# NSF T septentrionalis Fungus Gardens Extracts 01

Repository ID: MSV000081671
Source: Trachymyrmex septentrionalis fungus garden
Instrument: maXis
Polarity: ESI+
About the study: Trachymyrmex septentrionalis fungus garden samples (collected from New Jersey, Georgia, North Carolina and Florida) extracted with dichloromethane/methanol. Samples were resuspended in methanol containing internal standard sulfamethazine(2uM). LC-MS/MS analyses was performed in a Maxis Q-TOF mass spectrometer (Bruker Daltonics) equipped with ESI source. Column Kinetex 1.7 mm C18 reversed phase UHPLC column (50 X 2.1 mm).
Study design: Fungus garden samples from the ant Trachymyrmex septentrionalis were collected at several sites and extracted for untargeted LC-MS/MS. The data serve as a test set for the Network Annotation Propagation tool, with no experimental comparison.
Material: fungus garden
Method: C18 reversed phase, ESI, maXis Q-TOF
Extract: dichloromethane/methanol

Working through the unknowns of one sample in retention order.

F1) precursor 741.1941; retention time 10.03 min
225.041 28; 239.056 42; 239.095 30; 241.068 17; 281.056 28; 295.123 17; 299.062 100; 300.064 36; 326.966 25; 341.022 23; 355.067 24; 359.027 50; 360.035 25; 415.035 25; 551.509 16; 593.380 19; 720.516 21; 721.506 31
Likely siloxane background ion. A better scan would help confirm this.

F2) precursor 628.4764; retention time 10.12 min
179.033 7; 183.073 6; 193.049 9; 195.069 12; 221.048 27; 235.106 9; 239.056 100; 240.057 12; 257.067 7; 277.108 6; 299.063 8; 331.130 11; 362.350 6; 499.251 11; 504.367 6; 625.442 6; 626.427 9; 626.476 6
Tentative composition C35H66NO8+. A better scan would help confirm this.

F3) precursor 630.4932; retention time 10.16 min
169.045 10; 193.048 19 = C10H9O4+; 195.064 53 = C10H11O4+; 196.074 9; 197.082 21; 211.058 15; 213.090 9; 221.046 100; 223.060 81 = C11H11O5+; 224.063 15; 239.054 83 = C11H11O6+; 240.055 14; 241.070 98 = C11H13O6+; 259.079 12; 265.194 10 = C20H25+; 295.120 19; 297.131 30; 521.306 16
Tentative composition C35H68NO8+. A better scan would help confirm this.

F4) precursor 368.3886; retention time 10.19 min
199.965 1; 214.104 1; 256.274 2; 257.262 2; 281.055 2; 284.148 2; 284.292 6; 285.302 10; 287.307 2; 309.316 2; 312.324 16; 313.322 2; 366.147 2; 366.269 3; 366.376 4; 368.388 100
Ion formula C24H50NO+; adduct and structure open. A better scan would help confirm this.

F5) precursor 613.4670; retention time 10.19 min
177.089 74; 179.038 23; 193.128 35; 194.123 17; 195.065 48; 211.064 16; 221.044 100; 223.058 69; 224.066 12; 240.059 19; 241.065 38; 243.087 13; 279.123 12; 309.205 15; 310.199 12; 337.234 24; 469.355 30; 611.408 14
Tentative composition C35H65O8+. Another ion of the same compound would help confirm this.

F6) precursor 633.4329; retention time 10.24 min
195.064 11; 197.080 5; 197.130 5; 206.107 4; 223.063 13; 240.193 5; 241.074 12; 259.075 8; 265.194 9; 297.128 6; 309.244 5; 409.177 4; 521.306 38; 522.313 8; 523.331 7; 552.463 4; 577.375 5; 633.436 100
Tentative composition C35H62NaO8+. A better scan would help confirm this.

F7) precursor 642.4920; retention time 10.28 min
175.041 7; 183.066 4; 184.061 5 = C8H10NO4+; 193.049 32 = C10H9O4+; 194.055 8; 202.078 9; 203.067 4; 207.101 4; 211.059 100 = C10H11O5+; 212.066 12; 229.071 78 = C10H13O6+; 230.076 8; 279.192 5; 285.222 4 = C20H29O+; 296.183 13; 314.202 6; 341.188 4; 349.305 3
Tentative composition C36H68NO8+. Another ion of the same compound would help confirm this.

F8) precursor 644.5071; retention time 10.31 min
185.080 4; 193.048 5 = C10H9O4+; 195.064 7 = C10H11O4+; 202.072 3; 207.065 7 = C11H11O4+; 211.061 7; 213.076 100 = C10H13O5+; 214.079 10; 229.071 6 = C10H13O6+; 235.059 3; 253.066 3; 296.182 4; 535.321 4
Tentative composition C36H70NO8+. A better scan would help confirm this.

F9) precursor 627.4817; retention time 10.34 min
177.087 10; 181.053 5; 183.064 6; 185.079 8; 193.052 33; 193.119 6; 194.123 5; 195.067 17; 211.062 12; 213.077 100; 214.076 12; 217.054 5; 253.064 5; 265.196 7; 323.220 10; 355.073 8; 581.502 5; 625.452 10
Tentative composition C36H67O8+. Another ion of the same compound would help confirm this.

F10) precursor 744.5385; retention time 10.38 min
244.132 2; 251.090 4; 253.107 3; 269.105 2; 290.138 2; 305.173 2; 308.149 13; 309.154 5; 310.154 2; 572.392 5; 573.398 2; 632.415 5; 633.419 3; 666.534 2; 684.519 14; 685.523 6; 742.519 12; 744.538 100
Precursor loses C2H4O2 to 684.519. Tentative formulas, best first: C37H79NO11P+ 0.15. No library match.

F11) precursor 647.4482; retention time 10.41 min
194.060 4; 195.062 6; 211.059 15; 212.061 8; 213.077 33 = C10H13O5+; 214.079 9; 241.066 3; 262.109 3; 363.176 5 = C18H28NaO6+; 474.292 7; 475.302 24 = C26H44NaO6+; 476.312 5 = C26H45NaO6+•; 535.323 40 = C28H48NaO8+; 536.327 10; 587.426 28 = C34H60NaO6+; 588.423 10; 589.433 7; 647.447 100 = C36H64NaO8+ precursor
Likely formula C36H64O8 ([M+Na]+, ion C36H64NaO8+).

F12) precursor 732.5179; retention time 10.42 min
173.136 38; 174.138 26; 185.133 10 = C14H17+; 250.145 11; 255.210 82 = C19H27+; 256.212 14; 289.159 7 = C21H21O+; 293.175 10 = C17H25O4+; 294.137 8; 318.191 7 = C15H28NO6+; 327.232 100 = C22H31O2+; 328.232 11; 345.175 17; 467.245 17; 593.371 14 = C36H51NO6+•; 594.380 8 = C36H52NO6+; 719.521 12; 730.524 26
Tentative composition C46H70NO6+. Likely class: Prenol lipids.
Candidates for C46H66O6 [M+NH4]+, with the chance of each: CC(C)c1ccc2c(c1)CCC1C(C)(C(=O)OCC(O)CCC(O)COC(=O)C3(C)CCCC4(C)c5ccc(C(C)C)cc5CCC34)CCCC21C (10%) | CC(C)c1ccc2c(c1)CCC1C(C)(C(=O)OCCOCCOCCOC(=O)C3(C)CCCC4(C)c5ccc(C(C)C)cc5CCC34)CCCC21C (10%) | other (80%)

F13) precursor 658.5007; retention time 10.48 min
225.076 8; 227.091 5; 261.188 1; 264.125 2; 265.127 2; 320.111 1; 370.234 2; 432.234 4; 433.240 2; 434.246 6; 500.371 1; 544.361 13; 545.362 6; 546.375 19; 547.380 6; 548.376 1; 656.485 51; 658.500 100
Tentative composition C38H69NNaO6+. Another ion of the same compound would help confirm this.

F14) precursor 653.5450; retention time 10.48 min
190.086 4 = C11H12NO2+; 190.124 11; 192.137 20 = C12H18NO+; 216.102 6 = C13H14NO2+; 218.117 7 = C13H16NO2+; 220.098 24; 225.074 7; 234.113 5 = C13H16NO3+; 236.129 13 = C13H18NO3+; 262.106 70 = C14H16NO4+; 263.111 8; 264.123 100 = C14H18NO4+; 265.126 26; 280.116 26; 282.133 27 = C14H20NO5+; 432.236 4; 544.358 21; 545.362 7
Tentative composition C38H73N2O6+. Another ion of the same compound would help confirm this.

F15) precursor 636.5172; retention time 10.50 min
190.123 10 = C12H16NO+; 192.137 22 = C12H18NO+; 193.140 10; 216.105 7; 218.122 10; 219.099 6; 220.093 5; 236.126 19; 238.103 5; 246.117 7; 262.107 28 = C14H16NO4+; 264.123 100 = C14H18NO4+; 265.126 12; 280.109 8; 282.133 25 = C14H20NO5+; 327.080 7; 368.356 5; 453.214 7
Tentative composition C38H70NO6+. A better scan would help confirm this.

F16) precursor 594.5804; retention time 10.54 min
200.094 7; 286.244 8; 309.315 10 = C21H41O+; 310.311 100 = C20H40NO+; 311.314 17; 317.004 6; 327.340 6; 329.203 6; 329.329 10; 338.337 5; 339.336 7; 383.070 7; 394.393 6; 399.236 6; 453.220 10; 454.320 9; 531.964 9; 591.452 6
Tentative composition C38H76NO3+. Likely class: Fatty Acyls.
Candidates for C38H75NO3 [M+H]+, with the chance of each: 2-(octadecanoylamino)ethyl octadecanoate, CCCCCCCCCCCCCCCCCC(=O)NCCOC(=O)CCCCCCCCCCCCCCCCC (14%) | other (86%)

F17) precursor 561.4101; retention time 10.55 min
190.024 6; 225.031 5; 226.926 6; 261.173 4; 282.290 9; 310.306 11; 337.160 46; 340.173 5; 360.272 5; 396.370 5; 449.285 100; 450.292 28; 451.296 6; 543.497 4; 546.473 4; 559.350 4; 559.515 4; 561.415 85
Tentative formulas, best first: C29H57N2O8+ 0.16. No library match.

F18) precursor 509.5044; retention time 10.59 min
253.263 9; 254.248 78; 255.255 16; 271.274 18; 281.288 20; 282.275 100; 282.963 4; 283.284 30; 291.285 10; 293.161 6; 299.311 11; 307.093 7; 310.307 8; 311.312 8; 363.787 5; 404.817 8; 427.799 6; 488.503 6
Tentative composition C32H65N2O2+. A better scan would help confirm this. Much of the strong signal is not assigned to this ion.

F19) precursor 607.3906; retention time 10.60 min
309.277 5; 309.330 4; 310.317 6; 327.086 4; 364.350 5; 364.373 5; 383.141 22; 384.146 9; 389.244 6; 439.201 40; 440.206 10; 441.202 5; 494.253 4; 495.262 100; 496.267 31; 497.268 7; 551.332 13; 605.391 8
Tentative composition C38H56O4P+. A better scan would help confirm this.

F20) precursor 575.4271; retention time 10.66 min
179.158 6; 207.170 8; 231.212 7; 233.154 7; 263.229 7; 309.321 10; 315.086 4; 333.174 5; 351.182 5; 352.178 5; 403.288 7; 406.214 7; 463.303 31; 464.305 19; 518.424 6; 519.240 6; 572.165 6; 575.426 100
Tentative composition C33H60NaO6+.

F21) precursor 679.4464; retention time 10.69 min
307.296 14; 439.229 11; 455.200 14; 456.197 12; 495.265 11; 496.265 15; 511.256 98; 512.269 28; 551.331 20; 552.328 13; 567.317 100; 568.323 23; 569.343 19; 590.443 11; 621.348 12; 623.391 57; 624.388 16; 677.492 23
Tentative composition C40H65NaO5P+. Another ion of the same compound would help confirm this.

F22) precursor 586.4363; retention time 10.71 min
223.146 4; 247.180 3; 309.295 3; 324.199 2; 362.188 5 = C20H29NO3P+; 363.191 8; 403.404 3; 418.248 14; 418.286 4; 419.257 8; 474.311 100 = C28H45NO3P+; 474.415 3; 475.319 26 = C28H46NO3P+•; 476.331 6 = C28H47NO3P+; 530.369 22; 531.386 9; 532.378 3; 586.431 3 = C36H61NO3P+ precursor
Likely formula C36H60NO3P ([M+H]+, ion C36H61NO3P+). Likely class: Benzene and substituted derivatives.
Candidates for C36H60NO3P [M+H]+, with the chance of each: CCCCN(CCCC)P(=O)(Oc1ccc(C(C)(C)C)cc1C(C)(C)C)Oc1ccc(C(C)(C)C)cc1C(C)(C)C (in silico) (11%) | CC(C)(C)c1cc(C(C)(C)C)c(OP(N)(=O)Oc2c(C(C)(C)C)cc(C(C)(C)C)cc2C(C)(C)C)c(C(C)(C)C)c1 (in silico) (3%) | other (86%)

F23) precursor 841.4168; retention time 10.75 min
219.099 7; 219.184 8; 231.102 10 = C14H15O3+; 415.180 16 = C16H31O12+; 417.191 6 = C23H29O7+; 471.238 6 = C27H35O7+; 502.234 9; 513.252 5; 563.225 100 = C32H35O9+; 564.223 26; 565.238 15; 619.282 40; 620.294 22; 621.295 17; 675.346 14 = C47H47O4+; 676.375 10 = C44H52O6+•; 681.443 6; 761.627 8
Tentatively CC(C)(C)c1cc(CCC(=O)OCC(COC(=O)CCc2ccc(O)cc2)(COC(=O)CCc2ccc(O)cc2)COC(=O)CCc2ccc(O)cc2)cc(C(C)(C)C)c1O (C49H60O12, [M+H]+). Likely class: Carboxylic acids and derivatives. A better scan would help confirm this.
Candidates for C49H60O12 [M+H]+, with the chance of each: CC(C)(C)c1cc(CCC(=O)OCC(COC(=O)CCc2ccc(O)cc2)(COC(=O)CCc2ccc(O)cc2)COC(=O)CCc2ccc(O)cc2)cc(C(C)(C)C)c1O (59%) | other (41%)

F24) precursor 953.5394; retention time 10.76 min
205.120 17 = C11H18NaO2+; 349.151 9; 415.196 10; 471.243 12; 563.227 100; 564.221 21; 565.232 13; 619.291 48; 620.291 13 = C32H43N3NaO8+; 621.324 11; 622.291 11; 675.357 40; 676.357 43; 677.393 11; 731.425 44; 732.402 19; 733.434 9; 879.483 11
Tentative composition C56H74N4NaO8+. Another ion of the same compound would help confirm this.

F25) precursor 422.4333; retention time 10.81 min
223.123 13; 340.356 100 = C22H46NO+; 340.711 9; 341.361 20; 342.364 19; 420.280 9; 422.430 25 = C28H56NO+ precursor
Tentative composition C28H56NO+. A better scan would help confirm this.
Candidates for C28H55NO [M+H]+, with the chance of each: N-cyclohexyldocosanamide, CCCCCCCCCCCCCCCCCCCCCC(=O)NC1CCCCC1 (31%) | other (69%)
